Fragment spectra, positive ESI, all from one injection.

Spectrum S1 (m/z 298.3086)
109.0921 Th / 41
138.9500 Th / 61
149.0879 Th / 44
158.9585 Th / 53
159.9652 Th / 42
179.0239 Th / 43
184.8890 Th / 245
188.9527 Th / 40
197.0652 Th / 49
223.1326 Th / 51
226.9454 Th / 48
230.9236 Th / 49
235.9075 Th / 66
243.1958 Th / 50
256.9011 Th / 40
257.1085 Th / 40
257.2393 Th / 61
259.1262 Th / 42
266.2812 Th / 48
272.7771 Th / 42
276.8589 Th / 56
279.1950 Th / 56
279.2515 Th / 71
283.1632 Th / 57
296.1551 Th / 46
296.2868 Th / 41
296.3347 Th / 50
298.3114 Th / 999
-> Best ion formula, uncertain: C19H40NO+. A better scan would help confirm this. Observed at 626 s.

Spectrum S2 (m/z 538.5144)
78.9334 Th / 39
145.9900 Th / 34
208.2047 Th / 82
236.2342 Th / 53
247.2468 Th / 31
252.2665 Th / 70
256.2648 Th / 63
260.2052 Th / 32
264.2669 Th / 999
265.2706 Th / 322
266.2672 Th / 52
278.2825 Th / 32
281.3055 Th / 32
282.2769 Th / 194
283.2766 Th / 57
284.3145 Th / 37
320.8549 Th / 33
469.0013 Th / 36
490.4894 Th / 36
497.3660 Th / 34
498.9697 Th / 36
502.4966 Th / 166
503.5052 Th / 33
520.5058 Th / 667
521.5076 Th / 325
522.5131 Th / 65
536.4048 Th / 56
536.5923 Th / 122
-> Fragments: 520.5058 C34H66NO2+, 264.2669 C18H34N+. Ion C34H68NO3+, likely [M+H]+ of C34H67NO3; structure open. Likely class: Sphingolipids. Confidence 0.85. Observed at 627 s.

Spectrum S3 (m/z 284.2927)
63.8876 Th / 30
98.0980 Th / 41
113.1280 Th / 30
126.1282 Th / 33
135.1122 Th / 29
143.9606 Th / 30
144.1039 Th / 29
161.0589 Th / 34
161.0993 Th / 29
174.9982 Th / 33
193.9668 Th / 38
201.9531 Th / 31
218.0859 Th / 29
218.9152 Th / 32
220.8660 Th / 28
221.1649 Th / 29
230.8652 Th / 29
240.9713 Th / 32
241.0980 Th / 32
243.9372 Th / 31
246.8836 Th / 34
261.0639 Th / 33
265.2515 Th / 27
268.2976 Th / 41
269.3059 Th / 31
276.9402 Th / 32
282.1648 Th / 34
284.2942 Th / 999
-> Best ion formula, uncertain: C18H38NO+. A better scan would help confirm this. Observed at 633 s.

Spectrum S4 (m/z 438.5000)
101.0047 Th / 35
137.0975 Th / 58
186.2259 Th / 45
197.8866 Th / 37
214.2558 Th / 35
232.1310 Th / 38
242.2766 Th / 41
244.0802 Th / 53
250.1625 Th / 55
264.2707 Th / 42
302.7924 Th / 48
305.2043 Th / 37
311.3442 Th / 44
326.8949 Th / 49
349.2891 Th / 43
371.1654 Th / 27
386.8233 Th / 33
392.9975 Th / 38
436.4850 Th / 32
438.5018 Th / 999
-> Best ion formula, uncertain: C30H64N+. A better scan would help confirm this. Observed at 636 s.

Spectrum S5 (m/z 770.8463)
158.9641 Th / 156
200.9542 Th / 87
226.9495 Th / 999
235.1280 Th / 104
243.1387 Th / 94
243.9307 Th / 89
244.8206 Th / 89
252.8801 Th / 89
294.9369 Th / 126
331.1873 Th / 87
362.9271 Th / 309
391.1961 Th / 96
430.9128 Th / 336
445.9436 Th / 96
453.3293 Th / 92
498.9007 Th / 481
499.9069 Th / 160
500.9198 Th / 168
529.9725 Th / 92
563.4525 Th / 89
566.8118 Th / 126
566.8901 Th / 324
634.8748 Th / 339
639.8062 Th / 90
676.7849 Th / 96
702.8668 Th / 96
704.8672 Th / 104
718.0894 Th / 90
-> Reads as salt cluster ion (C11H7O18F6Na10+). A better scan would help confirm this. Confidence 0.79. Observed at 639 s.

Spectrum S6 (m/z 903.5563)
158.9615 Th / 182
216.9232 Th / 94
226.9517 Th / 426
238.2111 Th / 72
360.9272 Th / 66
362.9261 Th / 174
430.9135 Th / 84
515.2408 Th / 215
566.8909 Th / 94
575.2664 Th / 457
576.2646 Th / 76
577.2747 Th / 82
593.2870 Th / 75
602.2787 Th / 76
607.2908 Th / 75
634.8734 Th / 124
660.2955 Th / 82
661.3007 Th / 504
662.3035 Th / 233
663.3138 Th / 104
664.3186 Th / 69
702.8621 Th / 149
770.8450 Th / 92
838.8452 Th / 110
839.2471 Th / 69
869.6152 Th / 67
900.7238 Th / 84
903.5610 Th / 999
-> Best ion formula, uncertain: C55H75N4O7+. A better scan would help confirm this. Confidence 0.74. Observed at 654 s.
Structure candidates for C55H74N4O7 [M+H]+, most likely first: C=Cc1c(C)c2cc3nc(c4c5nc(cc6[nH]c(cc1[nH]2)c(C)c6CC)C(C)=C5C(=O)OC4(O)C(=O)OC)C(CCC(=O)OCC=C(C)CCCC(C)CCCC(C)CCCC(C)C)C3C, p=0.08 | CCC1=C(C)C2=NC1=CC1=C(C)C3=C(O)C(O)(C(=O)OC)C(=C4NC(=CC5=NC(=C2)C(C(C)=O)=C5C)C(C)C4CCC(=O)OCC=C(C)CCCC(C)CCCC(C)CCCC(C)C)C3=N1, p=0.03 | other, p=0.89

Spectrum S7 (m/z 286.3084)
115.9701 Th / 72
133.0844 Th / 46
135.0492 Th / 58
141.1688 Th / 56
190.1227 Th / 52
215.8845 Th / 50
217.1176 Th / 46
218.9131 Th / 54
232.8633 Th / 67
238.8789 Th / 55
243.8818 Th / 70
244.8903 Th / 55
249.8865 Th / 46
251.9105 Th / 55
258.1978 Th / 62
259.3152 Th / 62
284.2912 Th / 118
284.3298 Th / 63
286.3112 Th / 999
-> Best ion formula, uncertain: C18H40NO+. A better scan would help confirm this. Observed at 656 s.

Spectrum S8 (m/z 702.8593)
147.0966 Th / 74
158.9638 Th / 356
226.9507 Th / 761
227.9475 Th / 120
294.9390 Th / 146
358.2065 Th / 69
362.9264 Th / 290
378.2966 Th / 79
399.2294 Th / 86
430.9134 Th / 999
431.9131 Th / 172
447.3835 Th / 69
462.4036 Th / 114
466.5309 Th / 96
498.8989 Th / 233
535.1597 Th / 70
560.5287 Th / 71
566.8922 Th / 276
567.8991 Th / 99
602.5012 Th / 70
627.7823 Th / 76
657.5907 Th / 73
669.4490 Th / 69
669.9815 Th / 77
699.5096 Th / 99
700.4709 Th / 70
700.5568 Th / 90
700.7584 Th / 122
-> Reads as salt cluster ion (C10H6O16F6Na9+). Confidence 0.91. Observed at 659 s.

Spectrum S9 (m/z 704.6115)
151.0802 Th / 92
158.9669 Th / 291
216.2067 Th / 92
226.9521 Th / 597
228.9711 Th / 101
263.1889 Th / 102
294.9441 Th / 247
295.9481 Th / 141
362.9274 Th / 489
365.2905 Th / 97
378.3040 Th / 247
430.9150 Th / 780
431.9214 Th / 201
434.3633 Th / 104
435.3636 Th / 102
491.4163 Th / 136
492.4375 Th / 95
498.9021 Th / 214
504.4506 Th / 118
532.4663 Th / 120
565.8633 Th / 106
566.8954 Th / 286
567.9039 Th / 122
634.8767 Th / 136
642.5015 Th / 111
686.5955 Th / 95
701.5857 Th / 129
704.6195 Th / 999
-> Best ion formula, uncertain: C42H83NNaO5+. Another ion of the same compound would help confirm this. Some main peaks are unassigned, so the spectrum may be mixed. Observed at 661 s.

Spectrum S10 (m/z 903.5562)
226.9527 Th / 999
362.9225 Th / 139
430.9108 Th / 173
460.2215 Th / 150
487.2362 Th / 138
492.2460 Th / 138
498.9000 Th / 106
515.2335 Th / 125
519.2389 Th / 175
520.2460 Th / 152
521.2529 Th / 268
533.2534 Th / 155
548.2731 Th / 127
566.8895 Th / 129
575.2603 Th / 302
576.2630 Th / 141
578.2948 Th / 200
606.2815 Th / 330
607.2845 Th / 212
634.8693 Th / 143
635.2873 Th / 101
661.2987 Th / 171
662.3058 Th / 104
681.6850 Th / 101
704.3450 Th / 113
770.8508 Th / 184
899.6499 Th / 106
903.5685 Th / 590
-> Ion C55H75N4O7+, likely [M+H]+ of C55H74N4O7; structure open. Likely class: Tetrapyrroles and derivatives. A better scan would help confirm this. Confidence 0.74. Observed at 686 s.
Structure candidates for C55H74N4O7 [M+H]+, most likely first: C=Cc1c(C)c2cc3nc(c4c5nc(cc6[nH]c(cc1[nH]2)c(C)c6CC)C(C)=C5C(=O)OC4(O)C(=O)OC)C(CCC(=O)OCC=C(C)CCCC(C)CCCC(C)CCCC(C)C)C3C, p=0.09 | CCC1=C(C)C2=NC1=CC1=C(C)C3=C(O)C(O)(C(=O)OC)C(=C4NC(=CC5=NC(=C2)C(C(C)=O)=C5C)C(C)C4CCC(=O)OCC=C(C)CCCC(C)CCCC(C)CCCC(C)C)C3=N1, p=0.03 | other, p=0.88

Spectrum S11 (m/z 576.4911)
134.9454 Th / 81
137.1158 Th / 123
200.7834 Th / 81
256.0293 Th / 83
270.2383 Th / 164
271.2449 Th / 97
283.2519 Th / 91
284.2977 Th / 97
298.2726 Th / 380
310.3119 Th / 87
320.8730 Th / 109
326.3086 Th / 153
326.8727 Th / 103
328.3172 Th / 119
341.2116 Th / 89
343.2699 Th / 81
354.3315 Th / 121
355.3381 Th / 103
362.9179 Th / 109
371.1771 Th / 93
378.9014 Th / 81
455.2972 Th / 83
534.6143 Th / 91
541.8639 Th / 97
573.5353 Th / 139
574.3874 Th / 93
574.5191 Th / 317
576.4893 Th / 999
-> Best ion formula, uncertain: C34H67NNaO4+. Another ion of the same compound would help confirm this. Observed at 699 s.

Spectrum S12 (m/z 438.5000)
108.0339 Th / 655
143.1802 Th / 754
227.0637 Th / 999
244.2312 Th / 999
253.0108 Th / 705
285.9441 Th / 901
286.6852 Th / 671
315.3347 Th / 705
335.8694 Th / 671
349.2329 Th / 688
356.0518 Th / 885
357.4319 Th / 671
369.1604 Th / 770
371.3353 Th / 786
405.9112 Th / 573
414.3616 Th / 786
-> Best ion formula, uncertain: C30H64N+. A better scan would help confirm this. Observed at 702 s.

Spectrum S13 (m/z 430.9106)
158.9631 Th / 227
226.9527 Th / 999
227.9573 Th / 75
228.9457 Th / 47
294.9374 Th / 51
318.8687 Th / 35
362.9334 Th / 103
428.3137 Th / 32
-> Reads as inorganic or metal-containing ion. Confidence 0.80. Observed at 711 s.

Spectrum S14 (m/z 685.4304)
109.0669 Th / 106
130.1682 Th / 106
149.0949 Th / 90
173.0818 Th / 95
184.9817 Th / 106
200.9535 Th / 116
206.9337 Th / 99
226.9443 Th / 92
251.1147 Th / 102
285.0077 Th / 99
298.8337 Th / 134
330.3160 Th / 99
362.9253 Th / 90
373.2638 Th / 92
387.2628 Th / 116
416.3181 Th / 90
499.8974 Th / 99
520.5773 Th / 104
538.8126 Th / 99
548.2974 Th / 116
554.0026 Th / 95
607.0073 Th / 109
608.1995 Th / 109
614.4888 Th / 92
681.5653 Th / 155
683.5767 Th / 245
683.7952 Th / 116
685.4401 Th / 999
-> Best ion formula, uncertain: C42H63NaO4P+. Another ion of the same compound would help confirm this. Observed at 714 s.

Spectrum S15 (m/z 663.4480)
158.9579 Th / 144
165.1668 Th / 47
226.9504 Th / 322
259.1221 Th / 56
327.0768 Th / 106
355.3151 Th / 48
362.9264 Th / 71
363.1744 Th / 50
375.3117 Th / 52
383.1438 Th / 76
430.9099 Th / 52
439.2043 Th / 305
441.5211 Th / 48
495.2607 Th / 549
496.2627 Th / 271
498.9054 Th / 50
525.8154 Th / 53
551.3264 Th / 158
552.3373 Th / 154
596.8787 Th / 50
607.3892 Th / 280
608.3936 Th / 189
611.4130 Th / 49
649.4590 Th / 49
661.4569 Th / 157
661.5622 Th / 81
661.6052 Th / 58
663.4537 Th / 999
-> Peaks explained: 495.2607 C30H40O4P+, 439.2043 C26H32O4P+. Ion C42H64O4P+, likely [M+H]+ of C42H63O4P; structure open. Confidence 0.77. Observed at 720 s.
Structure candidates for C42H63O4P [M+H]+, most likely first: Tris(2,4-di-tert-butylphenyl)phosphate, CC(C)(C)c1ccc(OP(=O)(Oc2ccc(C(C)(C)C)cc2C(C)(C)C)Oc2ccc(C(C)(C)C)cc2C(C)(C)C)c(C(C)(C)C)c1, p=0.38 | CC(C)(C)c1cc(OP(=O)(Oc2ccc(C(C)(C)C)cc2C(C)(C)C)Oc2ccc(C(C)(C)C)cc2C(C)(C)C)cc(C(C)(C)C)c1, p=0.04 | tris(2,6-ditert-butylphenyl) phosphate, CC(C)(C)c1cccc(C(C)(C)C)c1OP(=O)(Oc1c(C(C)(C)C)cccc1C(C)(C)C)Oc1c(C(C)(C)C)cccc1C(C)(C)C, p=0.03 | other, p=0.55

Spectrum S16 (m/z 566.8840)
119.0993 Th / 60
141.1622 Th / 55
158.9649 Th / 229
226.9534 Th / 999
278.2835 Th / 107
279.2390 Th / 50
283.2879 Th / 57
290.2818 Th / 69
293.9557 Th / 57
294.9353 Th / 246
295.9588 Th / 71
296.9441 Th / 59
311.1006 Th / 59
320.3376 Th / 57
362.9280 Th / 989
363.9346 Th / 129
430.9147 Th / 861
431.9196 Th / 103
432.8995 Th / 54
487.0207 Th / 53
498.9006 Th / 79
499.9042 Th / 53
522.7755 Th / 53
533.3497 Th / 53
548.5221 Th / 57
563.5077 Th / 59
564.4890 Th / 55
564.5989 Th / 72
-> Reads as inorganic or metal-containing ion. Confidence 0.80. Observed at 724 s.

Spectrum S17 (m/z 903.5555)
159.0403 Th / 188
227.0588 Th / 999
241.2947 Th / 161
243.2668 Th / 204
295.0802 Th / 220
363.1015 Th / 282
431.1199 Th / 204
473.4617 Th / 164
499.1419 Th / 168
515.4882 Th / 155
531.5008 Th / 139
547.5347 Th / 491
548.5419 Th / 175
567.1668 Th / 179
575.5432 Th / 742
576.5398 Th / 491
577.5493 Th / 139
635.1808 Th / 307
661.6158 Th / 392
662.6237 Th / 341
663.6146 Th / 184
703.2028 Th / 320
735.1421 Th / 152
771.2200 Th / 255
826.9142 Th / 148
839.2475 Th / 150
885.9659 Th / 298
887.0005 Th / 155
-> Best ion formula, uncertain: C55H75N4O7+. A better scan would help confirm this. Observed at 727 s.

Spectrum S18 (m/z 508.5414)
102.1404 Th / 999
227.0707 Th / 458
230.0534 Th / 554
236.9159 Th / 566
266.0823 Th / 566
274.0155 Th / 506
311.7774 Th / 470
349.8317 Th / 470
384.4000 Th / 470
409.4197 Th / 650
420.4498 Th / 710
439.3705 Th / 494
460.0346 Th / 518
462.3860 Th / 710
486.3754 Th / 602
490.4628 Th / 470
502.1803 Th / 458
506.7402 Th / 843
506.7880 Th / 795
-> Best ion formula, uncertain: C34H70NO+. A better scan would help confirm this. Observed at 740 s.

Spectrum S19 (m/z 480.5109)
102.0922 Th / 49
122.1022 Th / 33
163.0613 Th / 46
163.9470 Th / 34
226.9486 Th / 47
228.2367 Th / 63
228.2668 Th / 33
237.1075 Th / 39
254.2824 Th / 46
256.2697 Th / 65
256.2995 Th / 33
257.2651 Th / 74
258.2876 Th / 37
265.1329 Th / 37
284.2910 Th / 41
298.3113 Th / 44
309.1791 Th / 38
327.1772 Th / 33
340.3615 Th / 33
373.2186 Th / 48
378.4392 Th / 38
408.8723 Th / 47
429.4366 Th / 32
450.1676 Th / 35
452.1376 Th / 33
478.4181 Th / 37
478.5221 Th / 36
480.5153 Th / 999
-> Best ion formula, uncertain: C32H66NO+. A better scan would help confirm this. Observed at 743 s.

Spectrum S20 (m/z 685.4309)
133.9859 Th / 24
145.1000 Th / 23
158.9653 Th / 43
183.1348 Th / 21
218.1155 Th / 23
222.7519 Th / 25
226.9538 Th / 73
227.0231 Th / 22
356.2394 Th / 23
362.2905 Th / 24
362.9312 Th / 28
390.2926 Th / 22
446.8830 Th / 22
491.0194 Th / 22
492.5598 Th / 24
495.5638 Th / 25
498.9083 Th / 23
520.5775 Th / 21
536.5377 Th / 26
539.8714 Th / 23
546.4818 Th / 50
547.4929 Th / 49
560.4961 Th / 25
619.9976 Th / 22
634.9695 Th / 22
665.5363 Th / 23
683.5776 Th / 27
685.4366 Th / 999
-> Best ion formula, uncertain: C42H63NaO4P+. Another ion of the same compound would help confirm this. Observed at 749 s.

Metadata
Organism: Cyanobacteria
MS platform: maXis
Preparation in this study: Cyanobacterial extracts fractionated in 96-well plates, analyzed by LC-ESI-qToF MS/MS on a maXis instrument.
Method: LC-ESI-qToF MS/MS, maXis
Title: Cyanobacteria
